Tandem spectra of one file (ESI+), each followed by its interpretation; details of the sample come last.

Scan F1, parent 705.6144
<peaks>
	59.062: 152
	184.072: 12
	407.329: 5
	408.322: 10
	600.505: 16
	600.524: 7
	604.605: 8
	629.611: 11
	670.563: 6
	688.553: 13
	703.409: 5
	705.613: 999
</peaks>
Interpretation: Composition C43H81N2O5+; not identified further. This ion alone may not settle the call. It comes off at 8.2 min.

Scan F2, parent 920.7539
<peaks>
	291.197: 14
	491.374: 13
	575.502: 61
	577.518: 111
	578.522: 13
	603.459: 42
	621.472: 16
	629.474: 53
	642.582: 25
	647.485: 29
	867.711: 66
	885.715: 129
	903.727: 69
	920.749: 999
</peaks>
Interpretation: Ion formula probably C55H102NO9+. It comes off at 8.2 min.
Fragment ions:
- 291.197 C18H27O3+
- 491.374 C30H51O5+
- 575.502 C37H67O4+
- 577.518 C37H69O4+
- 603.459 C37H63O6+
- 621.472 C37H65O7+
- 642.582 C42H76NO3+
- 647.485 C39H67O7+
- 867.711 C55H95O7+
- 885.715 C55H97O8+
- 903.727 C55H99O9+
- 920.749 C55H102NO9+ precursor

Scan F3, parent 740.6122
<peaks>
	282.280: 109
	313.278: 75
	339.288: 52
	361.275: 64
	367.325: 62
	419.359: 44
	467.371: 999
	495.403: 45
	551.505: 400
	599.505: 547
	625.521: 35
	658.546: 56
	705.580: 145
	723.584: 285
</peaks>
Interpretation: Losses from the precursor: NH3 to 723.584. Tentative formulas, best first: C42H82N3O7+, score 0.28. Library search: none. It comes off at 8.3 min.

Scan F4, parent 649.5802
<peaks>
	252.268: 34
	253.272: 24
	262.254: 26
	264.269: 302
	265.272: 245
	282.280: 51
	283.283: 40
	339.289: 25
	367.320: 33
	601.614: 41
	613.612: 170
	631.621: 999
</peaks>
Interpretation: Ion formula probably C41H77O5+. This ion alone may not settle the call. Much of the strong signal is not assigned to this ion. It comes off at 8.5 min.

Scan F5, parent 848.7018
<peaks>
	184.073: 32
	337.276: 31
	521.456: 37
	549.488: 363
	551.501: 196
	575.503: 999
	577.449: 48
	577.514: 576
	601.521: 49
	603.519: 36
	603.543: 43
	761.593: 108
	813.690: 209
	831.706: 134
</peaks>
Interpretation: Probably HexCer 43:1;O2, C49H95NO8, as [M+Na]+. This ion alone may not settle the call. (p = 0.78). It comes off at 8.6 min.
Fragment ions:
- 761.593 C44H82NaO8+

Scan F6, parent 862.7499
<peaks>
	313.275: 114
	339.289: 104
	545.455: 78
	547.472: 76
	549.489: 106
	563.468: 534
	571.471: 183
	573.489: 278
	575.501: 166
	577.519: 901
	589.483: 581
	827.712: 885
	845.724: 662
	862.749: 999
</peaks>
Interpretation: Ion C53H100NO7+, likely [M+NH4]+ of C53H96O7; structure open. Class: Glycerolipids. (p = 0.92). It comes off at 8.9 min.
Fragment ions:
- 313.275 C19H37O3+
- 339.289 C21H39O3+
- 545.455 C35H61O4+
- 547.472 C35H63O4+
- 549.489 C35H65O4+
- 563.468 C35H63O5+
- 573.489 C37H65O4+
- 575.501 C37H67O4+
- 577.519 C37H69O4+
- 589.483 C37H65O5+
- 827.712 C53H95O6+
- 845.724 C53H97O7+
- 862.749 C53H100NO7+ precursor

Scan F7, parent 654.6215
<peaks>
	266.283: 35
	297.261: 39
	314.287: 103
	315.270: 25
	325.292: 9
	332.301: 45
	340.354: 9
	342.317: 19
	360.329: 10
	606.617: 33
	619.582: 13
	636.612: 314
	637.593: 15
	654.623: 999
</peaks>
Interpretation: Losses from the precursor: H2O to 636.612, CH4S to 606.617. Tentative formulas, best first: C41H84NO2S+, score 0.15. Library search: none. It comes off at 9.0 min.

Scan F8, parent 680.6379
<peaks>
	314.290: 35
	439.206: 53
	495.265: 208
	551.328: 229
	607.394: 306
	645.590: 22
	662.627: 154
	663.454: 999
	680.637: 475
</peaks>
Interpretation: Ion formula probably C43H84NO4+. What was isolated is the M+2 isotope of that ion. It comes off at 9.0 min.

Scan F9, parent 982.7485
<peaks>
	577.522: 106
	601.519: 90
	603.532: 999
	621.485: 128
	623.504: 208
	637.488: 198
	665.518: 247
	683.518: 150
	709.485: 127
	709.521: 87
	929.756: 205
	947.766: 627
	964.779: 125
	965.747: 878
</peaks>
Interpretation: Ion formula probably C56H105NO10P+. (p = 0.56). It comes off at 9.0 min.
Fragment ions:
- 601.519 C39H69O4+
- 603.532 C39H71O4+
- 621.485 C34H70O7P+
- 683.518 C36H76O9P+
- 965.747 C56H104NO9P+•

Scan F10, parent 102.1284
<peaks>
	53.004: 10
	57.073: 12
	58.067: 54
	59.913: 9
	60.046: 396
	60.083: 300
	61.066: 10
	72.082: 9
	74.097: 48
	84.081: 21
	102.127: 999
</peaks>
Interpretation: Ion formula probably C6H16N+. It comes off at 9.0 min.

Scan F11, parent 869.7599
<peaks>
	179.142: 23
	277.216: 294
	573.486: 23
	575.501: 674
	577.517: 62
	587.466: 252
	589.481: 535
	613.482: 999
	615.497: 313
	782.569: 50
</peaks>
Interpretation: Ion formula probably C56H101O6+. (p = 0.64). It comes off at 9.2 min.
Fragment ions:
- 277.216 C18H29O2+
- 575.501 C37H67O4+
- 577.517 C37H69O4+
- 587.466 C37H63O5+
- 589.481 C37H65O5+
- 613.482 C39H65O5+
- 615.497 C39H67O5+

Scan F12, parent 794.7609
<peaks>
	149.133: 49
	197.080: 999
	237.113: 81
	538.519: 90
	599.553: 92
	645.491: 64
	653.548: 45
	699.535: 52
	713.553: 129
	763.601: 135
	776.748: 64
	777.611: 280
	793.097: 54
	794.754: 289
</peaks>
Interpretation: Ion formula probably C50H100NO5+. (p = 0.80). It comes off at 9.4 min.
Fragment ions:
- 149.133 C11H17+
- 197.080 C10H13O4+
- 538.519 C34H68NO3+
- 776.748 C50H98NO4+
- 794.754 C50H100NO5+ precursor

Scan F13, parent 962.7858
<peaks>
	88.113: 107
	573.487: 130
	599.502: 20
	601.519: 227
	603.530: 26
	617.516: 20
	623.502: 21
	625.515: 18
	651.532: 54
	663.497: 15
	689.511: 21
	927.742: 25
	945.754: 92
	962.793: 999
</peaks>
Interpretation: Losses from the precursor: NH3 to 945.754. Fragments with one fitting formula: 88.113 C5H14N+. Formula: undetermined. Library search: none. It comes off at 9.7 min.

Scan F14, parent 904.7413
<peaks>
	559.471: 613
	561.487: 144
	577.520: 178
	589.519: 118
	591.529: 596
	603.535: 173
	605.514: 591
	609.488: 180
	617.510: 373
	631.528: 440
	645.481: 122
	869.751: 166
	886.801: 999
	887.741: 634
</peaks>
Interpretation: Composition C58H98NO6+; not identified further. Class: Glycerolipids. (p = 0.98). It comes off at 9.8 min.
Fragment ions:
- 559.471 C36H63O4+
- 561.487 C36H65O4+
- 577.520 C37H69O4+
- 589.519 C38H69O4+
- 603.535 C39H71O4+
- 605.514 C38H69O5+
- 609.488 C40H65O4+
- 617.510 C39H69O5+
- 631.528 C40H71O5+
- 887.741 C58H97NO5+•

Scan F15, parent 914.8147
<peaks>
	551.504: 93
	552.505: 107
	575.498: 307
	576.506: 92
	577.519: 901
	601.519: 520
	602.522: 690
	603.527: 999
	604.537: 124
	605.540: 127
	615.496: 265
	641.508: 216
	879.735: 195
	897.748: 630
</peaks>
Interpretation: Ion formula probably C58H106NO6+. What was isolated is the M+2 isotope of that ion. It comes off at 9.8 min.

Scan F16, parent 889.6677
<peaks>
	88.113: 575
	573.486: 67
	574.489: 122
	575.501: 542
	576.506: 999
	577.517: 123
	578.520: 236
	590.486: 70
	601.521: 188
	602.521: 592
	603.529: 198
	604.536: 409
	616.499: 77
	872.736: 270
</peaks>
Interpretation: Ion formula probably C55H94KO6+. It comes off at 9.9 min.
Fragment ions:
- 573.486 C37H65O4+
- 574.489 C39H67K+•
- 575.501 C37H67O4+
- 576.506 C39H69K+•
- 577.517 C37H69O4+
- 578.520 C39H71K+•
- 601.521 C39H69O4+
- 602.521 C41H71K+•
- 603.529 C41H72K+
- 604.536 C41H73K+•

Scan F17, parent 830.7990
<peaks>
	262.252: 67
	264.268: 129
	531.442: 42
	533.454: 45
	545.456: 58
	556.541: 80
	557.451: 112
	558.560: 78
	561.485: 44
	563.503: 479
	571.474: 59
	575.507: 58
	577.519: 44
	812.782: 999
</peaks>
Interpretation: Ion C54H104NO4+, likely [M+H]+ of C54H103NO4; structure open. (p = 0.75). It comes off at 9.9 min.
Fragment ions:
- 262.252 C18H32N+
- 264.268 C18H34N+
- 533.454 C34H61O4+
- 558.560 C38H72NO+
- 561.485 C36H65O4+
- 563.503 C36H67O4+
- 575.507 C37H67O4+
- 577.519 C37H69O4+
- 812.782 C54H102NO3+
Chance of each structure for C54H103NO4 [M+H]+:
- CCCCCCCCC=CCCCCCCCC(=O)OCC(NC(=O)CCCCCCCCCCCCCCCCC)C(O)C=CCCCCCCCCCCCCC (in silico) 15%
- something else 85%

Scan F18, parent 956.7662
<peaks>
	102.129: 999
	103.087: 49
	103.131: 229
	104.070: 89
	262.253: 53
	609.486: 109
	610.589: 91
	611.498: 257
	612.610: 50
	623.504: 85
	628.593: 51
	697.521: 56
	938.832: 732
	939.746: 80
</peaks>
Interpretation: Ion formula probably C60H103NNaO6+. This ion alone may not settle the call. (p = 0.54). It comes off at 10.0 min.
Fragment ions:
- 102.129 C6H16N+
- 104.070 C4H10NO2+
- 262.253 C18H32N+
- 611.498 C38H68NaO4+
- 612.610 C42H78NO+
- 697.521 C45H70NaO4+
- 939.746 C60H100NaO6+

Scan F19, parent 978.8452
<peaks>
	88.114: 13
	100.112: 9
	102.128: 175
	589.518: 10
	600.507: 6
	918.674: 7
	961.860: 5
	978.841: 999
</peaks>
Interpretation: Ion formula probably C63H112NO6+. (p = 0.84). It comes off at 10.0 min.
Fragment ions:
- 589.518 C38H69O4+
- 978.841 C63H112NO6+ precursor

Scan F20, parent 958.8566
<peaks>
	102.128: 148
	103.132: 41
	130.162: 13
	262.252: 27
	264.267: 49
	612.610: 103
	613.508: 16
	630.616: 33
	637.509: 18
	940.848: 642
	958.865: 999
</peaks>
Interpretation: Losses from the precursor: H2O to 940.848. Fragments with one fitting formula: 102.128 C6H16N+. Formula: undetermined. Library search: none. It comes off at 10.1 min.

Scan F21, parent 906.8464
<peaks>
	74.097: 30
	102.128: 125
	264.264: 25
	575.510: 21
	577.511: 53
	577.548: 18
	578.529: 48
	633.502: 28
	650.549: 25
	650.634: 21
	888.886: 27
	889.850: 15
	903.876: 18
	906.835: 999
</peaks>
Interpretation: Ion formula probably C57H112NO6+. Class: Glycerolipids. (p = 0.81). It comes off at 10.3 min.
Fragment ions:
- 650.549 C40H74O6+•

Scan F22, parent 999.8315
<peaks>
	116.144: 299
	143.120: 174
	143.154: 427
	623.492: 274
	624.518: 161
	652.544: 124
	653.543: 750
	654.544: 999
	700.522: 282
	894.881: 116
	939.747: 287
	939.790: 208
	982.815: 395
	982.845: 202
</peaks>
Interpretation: Fragments with one fitting formula: 143.154 C8H19N2+, 116.144 C7H18N+. Formula: undetermined. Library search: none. It comes off at 10.3 min.

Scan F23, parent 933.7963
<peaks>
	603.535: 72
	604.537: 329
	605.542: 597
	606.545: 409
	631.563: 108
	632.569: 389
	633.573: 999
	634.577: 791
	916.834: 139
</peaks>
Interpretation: Composition C59H106NaO6+; not identified further. This ion alone may not settle the call. It comes off at 10.8 min.

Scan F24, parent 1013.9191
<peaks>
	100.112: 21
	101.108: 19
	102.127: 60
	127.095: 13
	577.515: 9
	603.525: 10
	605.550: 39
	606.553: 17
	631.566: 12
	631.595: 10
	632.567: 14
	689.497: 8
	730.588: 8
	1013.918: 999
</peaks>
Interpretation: Fragments with one fitting formula: 102.127 C6H16N+, 101.108 C5H13N2+, 100.112 C6H14N+. Formula: undetermined. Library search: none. It comes off at 10.8 min.

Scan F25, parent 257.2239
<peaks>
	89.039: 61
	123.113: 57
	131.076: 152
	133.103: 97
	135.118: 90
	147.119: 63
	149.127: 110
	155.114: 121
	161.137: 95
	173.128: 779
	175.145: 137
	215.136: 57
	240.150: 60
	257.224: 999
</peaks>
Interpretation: Tentative formulas, best first: C14H29N2O2+, score 0.11. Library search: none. It comes off at 10.9 min.

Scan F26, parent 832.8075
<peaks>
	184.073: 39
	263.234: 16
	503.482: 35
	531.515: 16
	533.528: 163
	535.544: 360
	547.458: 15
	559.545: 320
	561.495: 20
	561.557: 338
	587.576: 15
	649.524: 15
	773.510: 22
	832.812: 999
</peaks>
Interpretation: Formula: undetermined. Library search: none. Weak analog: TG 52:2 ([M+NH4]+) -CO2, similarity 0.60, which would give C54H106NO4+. It comes off at 11.2 min.

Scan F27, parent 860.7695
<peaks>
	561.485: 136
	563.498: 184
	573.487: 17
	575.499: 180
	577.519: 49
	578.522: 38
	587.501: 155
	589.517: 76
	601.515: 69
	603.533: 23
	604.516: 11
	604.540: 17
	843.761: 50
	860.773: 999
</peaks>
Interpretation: Composition C54H102NO6+; not identified further. Class: Glycerolipids. (p = 1.00). It comes off at 11.6 min.
Fragment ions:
- 561.485 C36H65O4+
- 573.487 C37H65O4+
- 575.499 C37H67O4+
- 577.519 C37H69O4+
- 587.501 C38H67O4+
- 589.517 C38H69O4+
- 601.515 C39H69O4+
- 603.533 C39H71O4+
- 843.761 C54H101NO5+•
- 860.773 C54H102NO6+ precursor

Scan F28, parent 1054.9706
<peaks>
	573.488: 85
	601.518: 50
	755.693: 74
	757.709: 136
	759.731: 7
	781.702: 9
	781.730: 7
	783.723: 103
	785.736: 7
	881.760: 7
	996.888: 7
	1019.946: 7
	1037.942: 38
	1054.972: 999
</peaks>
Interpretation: Ion formula probably C68H128NO6+. It comes off at 11.8 min.
Fragment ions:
- 601.518 C39H69O4+
- 755.693 C50H91O4+
- 757.709 C50H93O4+
- 781.702 C52H93O4+
- 781.730 C49H97O6+
- 783.723 C52H95O4+
- 785.736 C52H97O4+
- 996.888 C64H118NO6+
- 1037.942 C68H125O6+
- 1054.972 C68H128NO6+ precursor

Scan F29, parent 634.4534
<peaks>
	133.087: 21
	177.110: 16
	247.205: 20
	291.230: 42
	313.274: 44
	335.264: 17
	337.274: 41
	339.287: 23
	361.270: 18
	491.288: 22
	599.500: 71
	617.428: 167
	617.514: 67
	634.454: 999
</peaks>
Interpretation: [M+NH4]+ of C33H60O10; best candidate, uncertain: Nonoxynol-9, CCCCCCCCCc1ccc(OCCOCCOCCOCCOCCOCCOCCOCCOCCO)cc1. (p = 0.58). It comes off at 12.0 min.
Fragment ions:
- 133.087 C6H13O3+
- 247.205 C17H27O+
- 291.230 C19H31O2+
- 313.274 C19H37O3+
- 337.274 C21H37O3+
- 339.287 C21H39O3+
- 491.288 C24H43O10+
- 617.428 C33H61O10+
- 634.454 C33H64NO10+ precursor
Chance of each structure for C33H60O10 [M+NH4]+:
- Nonoxynol-9, CCCCCCCCCc1ccc(OCCOCCOCCOCCOCCOCCOCCOCCOCCO)cc1 58%
- something else 42%

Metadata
Organism: Mus musculus
Genotype: wild type
Medium: high fat diet for 10 weeks
Material: liver
Method: QTOF positive mode
Title: Metabolomics Workbench ST000683 - GNPS - Untargeted Lipidomics for hepatic lipid profile wild type versus knockout
